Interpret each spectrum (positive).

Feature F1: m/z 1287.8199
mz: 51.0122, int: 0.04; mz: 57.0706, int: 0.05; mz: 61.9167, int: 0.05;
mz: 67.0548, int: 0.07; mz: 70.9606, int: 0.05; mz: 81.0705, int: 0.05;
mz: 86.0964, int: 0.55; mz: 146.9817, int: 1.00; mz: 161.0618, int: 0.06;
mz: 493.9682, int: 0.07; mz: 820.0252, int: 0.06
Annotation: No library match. No confident formula. Fragments with one fitting formula: 86.0964 C5H12N+, 81.0705 C6H9+, 67.0548 C5H7+, 57.0706 C4H9+. Commonly read as 86.0964 (leucine or isoleucine immonium), though other structures fit. Eluted at 452 s.

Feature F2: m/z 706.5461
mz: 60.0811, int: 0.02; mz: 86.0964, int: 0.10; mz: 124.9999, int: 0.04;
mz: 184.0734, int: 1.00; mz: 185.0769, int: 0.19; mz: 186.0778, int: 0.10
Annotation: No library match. Ranked ion formulas (unconfirmed): C37H77N3O7P+, score 0.12. Fragments with one fitting formula: 86.0964 C5H12N+. Eluted at 337 s.

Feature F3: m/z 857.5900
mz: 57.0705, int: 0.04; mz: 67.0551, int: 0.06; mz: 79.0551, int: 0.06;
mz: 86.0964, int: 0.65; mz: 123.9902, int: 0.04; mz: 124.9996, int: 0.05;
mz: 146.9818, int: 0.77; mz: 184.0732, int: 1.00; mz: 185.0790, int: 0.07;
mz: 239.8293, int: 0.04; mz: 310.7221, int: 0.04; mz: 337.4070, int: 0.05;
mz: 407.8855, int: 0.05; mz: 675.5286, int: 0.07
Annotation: Best ion formula, uncertain: C48H84NNaO8P+. What was isolated is the M+1 isotope of that ion. Estimated probability 0.54. Eluted at 386 s.

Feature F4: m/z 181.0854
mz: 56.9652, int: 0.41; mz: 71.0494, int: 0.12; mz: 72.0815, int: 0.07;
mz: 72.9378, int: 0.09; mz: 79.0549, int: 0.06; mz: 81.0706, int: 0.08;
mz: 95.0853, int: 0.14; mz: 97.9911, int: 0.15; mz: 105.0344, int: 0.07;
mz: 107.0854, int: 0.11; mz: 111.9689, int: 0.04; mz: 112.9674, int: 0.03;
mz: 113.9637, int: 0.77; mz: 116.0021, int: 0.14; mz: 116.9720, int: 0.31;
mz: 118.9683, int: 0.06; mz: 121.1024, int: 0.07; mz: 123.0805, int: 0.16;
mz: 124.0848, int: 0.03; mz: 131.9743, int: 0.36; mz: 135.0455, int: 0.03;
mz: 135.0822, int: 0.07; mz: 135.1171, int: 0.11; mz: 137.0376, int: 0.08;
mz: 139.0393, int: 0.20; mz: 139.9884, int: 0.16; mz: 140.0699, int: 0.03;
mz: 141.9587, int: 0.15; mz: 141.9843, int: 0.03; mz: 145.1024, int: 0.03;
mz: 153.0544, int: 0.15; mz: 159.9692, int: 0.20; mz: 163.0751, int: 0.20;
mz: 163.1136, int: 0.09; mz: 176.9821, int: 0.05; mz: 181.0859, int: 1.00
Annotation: The ion is C10H13O3+. Some main peaks are unassigned, so the spectrum may be mixed. Eluted at 222 s.

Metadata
Species: Homo sapiens
Mass spectrometer: Q Exactive
Preparation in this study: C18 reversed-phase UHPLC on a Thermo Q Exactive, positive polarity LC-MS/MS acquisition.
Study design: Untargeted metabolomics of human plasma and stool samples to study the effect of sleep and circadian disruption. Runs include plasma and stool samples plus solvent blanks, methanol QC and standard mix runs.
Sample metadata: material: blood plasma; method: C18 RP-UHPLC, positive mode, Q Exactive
Study: ONR HumanStudy
